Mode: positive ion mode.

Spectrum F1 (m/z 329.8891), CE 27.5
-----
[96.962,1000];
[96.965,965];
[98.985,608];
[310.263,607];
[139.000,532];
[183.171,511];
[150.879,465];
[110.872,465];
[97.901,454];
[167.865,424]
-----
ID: Likely inorganic or metal-containing ion. Confidence 0.65. The spectrum may be mixed. Eluted at 2000 s.

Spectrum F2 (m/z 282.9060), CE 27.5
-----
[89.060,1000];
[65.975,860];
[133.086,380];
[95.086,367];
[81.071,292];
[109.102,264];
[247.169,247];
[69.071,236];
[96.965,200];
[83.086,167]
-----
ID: Fragments with one fitting formula: 81.071 C6H9+, 69.071 C5H9+. The spectrum may be mixed. Eluted at 2002 s.

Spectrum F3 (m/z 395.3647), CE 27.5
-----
[395.364,1000] (C24H47N2O2+ precursor);
[377.353,734] (C24H45N2O+ loss of H2O);
[197.202,467] (C12H25N2+);
[66.017,263];
[96.963,214];
[66.015,177];
[89.060,162];
[133.086,141];
[135.117,140] (C10H15+);
[164.921,65]
-----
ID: Ion formula probably C24H47N2O2+. This scan alone may not settle the call. Confidence 0.70. The spectrum may be mixed. Eluted at 2003 s.

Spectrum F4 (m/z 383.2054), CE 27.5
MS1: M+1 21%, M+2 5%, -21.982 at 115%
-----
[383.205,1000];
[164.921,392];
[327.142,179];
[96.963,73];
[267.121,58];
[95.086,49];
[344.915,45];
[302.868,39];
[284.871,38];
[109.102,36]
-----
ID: The ion is C18H32NaO7+. Eluted at 2005 s.

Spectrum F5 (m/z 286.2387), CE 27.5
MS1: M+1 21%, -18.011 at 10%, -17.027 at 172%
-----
[251.201,1000] (C16H27O2+ loss of H2O + NH3);
[66.024,659];
[66.026,449];
[96.964,413];
[205.195,349] (C15H25+ loss of CH7NO3);
[269.212,339] (C16H29O3+ loss of NH3);
[95.086,318] (C7H11+);
[223.206,299] (C15H27O+ loss of CH5NO2);
[226.180,284] (C13H24NO2+ loss of C3H8O);
[233.191,282] (C16H25O+ loss of 2 H2O + NH3)
-----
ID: Ion formula probably C16H32NO3+. Confidence 0.59. Eluted at 2005 s.

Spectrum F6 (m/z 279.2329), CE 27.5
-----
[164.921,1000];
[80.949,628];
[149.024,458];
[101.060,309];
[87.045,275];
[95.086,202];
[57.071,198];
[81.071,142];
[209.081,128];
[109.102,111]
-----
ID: Ion formula probably C18H31O2+. Much of the strong signal is not assigned to this ion. The spectrum may be mixed. Eluted at 2007 s.

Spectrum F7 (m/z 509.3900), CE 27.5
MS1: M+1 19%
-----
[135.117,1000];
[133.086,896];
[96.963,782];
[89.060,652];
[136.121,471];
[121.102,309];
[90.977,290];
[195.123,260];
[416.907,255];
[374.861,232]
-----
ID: C26H54NO8+; most likely C26H50O8 as [M+NH4]+. No structure assigned. What was isolated is the M+1 isotope of that ion. Confidence 0.71. Eluted at 2008 s.

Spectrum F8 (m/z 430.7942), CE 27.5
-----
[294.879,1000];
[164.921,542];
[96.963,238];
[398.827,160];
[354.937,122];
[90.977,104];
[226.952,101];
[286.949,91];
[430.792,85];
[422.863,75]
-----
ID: Likely inorganic or metal-containing ion. Confidence 0.80. The spectrum may be mixed. Eluted at 2008 s.

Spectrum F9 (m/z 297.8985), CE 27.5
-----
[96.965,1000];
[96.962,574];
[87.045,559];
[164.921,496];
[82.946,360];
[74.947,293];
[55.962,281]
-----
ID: Likely inorganic or metal-containing ion. Confidence 0.65. The spectrum may be mixed. Eluted at 2008 s.

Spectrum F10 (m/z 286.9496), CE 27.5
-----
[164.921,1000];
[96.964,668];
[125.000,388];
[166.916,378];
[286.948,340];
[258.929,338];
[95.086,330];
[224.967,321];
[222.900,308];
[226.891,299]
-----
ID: Likely inorganic or metal-containing ion. This scan alone may not settle the call. Confidence 0.78. The spectrum may be mixed. Eluted at 2009 s.

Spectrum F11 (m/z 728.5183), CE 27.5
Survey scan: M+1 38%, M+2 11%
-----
[135.117,1000] (C10H15+);
[89.060,644] (C4H9O2+);
[133.086,596] (C6H13O3+);
[107.086,229] (C8H11+);
[121.102,202] (C9H13+);
[177.112,165] (C8H17O4+);
[191.180,159] (C14H23+);
[66.001,138];
[149.118,135] (C7H17O3+);
[83.086,133] (C6H11+)
-----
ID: Ion formula probably C36H74NO13+. This spectrum alone may not be enough to confirm it. Confidence 0.81. Eluted at 2010 s.
Candidates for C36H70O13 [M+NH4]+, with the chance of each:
  CCCCCCCCCC(=O)OCCOCCOCCOCCOCCOCCOCCOCCOCCOCCOC(=O)CCCCC, p=12%
  CCCCC(CC)C(=O)OCCOCCOCCOCCOCCOCCOCCOCCOCCOCCOC(=O)C(CC)CCCC, p=8%
  CCCCCCCC(=O)OCCOCCOCCOCCOCCOCCOCCOCCOCCOCCOC(=O)C(CC)CCCC, p=4%
  other, p=76%

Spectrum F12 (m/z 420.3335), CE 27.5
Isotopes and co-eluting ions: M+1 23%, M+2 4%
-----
[195.123,1000] (C8H19O5+);
[135.117,930] (C10H15+);
[360.893,593];
[90.977,429];
[83.086,412] (C6H11+);
[89.060,393];
[318.846,381];
[191.180,374] (C14H23+);
[95.086,346] (C7H11+);
[133.086,277]
-----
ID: C22H46NO6+; most likely C22H42O6 as [M+NH4]+. No structure assigned. This scan alone may not settle the call. Confidence 0.85. Eluted at 2010 s.

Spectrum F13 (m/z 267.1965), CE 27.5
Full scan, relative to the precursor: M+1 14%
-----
[98.985,1000];
[249.186,872] (C16H25O2+ loss of H2O);
[95.086,774] (C7H11+);
[267.195,760] (C16H27O3+ precursor);
[96.964,598];
[189.164,380] (C14H21+ loss of C2H6O3);
[81.071,368] (C6H9+);
[213.164,366] (C16H21+ loss of 3 H2O);
[109.102,334] (C8H13+);
[221.191,332] (C15H25O+ loss of CH2O2)
-----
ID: The ion is C16H27O3+. Confidence 0.96. Eluted at 2010 s.

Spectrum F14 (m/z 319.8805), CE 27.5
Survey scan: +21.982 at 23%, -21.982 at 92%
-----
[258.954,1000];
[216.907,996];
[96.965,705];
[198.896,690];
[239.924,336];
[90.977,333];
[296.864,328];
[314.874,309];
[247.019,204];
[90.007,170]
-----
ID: Likely inorganic or metal-containing ion. Confidence 0.80. Eluted at 2011 s.

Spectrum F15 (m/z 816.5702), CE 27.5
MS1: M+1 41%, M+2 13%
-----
[135.117,1000] (C10H15+);
[89.060,743] (C4H9O2+);
[133.086,702] (C6H13O3+);
[96.965,275];
[149.118,203] (C7H17O3+);
[121.102,202] (C9H13+);
[107.086,199] (C8H11+);
[96.962,157];
[83.086,156] (C6H11+);
[177.113,147] (C8H17O4+)
-----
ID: Ion formula probably C40H82NO15+. This spectrum alone may not be enough to confirm it. Confidence 0.83. Eluted at 2014 s.
Candidates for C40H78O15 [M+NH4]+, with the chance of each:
  CCCCCCCC(=O)OCCOCCOCCOCCOCCOCCOCCOCCOCCOCCOCCOCCOC(=O)CCCCCCC, p=31%
  CCCCCCCCCC(=O)OCCOCCOCCOCCOCCOCCOCCOCCOCCOCCOCCOCCOC(=O)CCCCC, p=8%
  CCCCC(CC)C(=O)OCCOCCOCCOCCOCCOCCOCCOCCOCCOCCOCCOCCOC(=O)C(CC)CCCC, p=8%
  CCCCCCCC(=O)OCCOCCOCCOCCOCCOCCOCCOCCOCCOCCOCCOCCOC(=O)C(CC)CCCC, p=6%
  other, p=47%

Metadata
Organism: Homo sapiens
Acquired on: Thermo Q Exactive Orbitrap
Study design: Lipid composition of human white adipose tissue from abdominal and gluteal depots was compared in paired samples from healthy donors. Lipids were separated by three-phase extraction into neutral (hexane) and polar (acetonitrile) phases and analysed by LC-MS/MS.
Material: adipose tissue
Clinical group: healthy
Extract: acetonitrile phase (polar lipids)
This injection: chromatography: Reversed phase; Thermo Accucore C18 (150 x 2.1mm,2.6um); sample source: Gluteal WAT
Study: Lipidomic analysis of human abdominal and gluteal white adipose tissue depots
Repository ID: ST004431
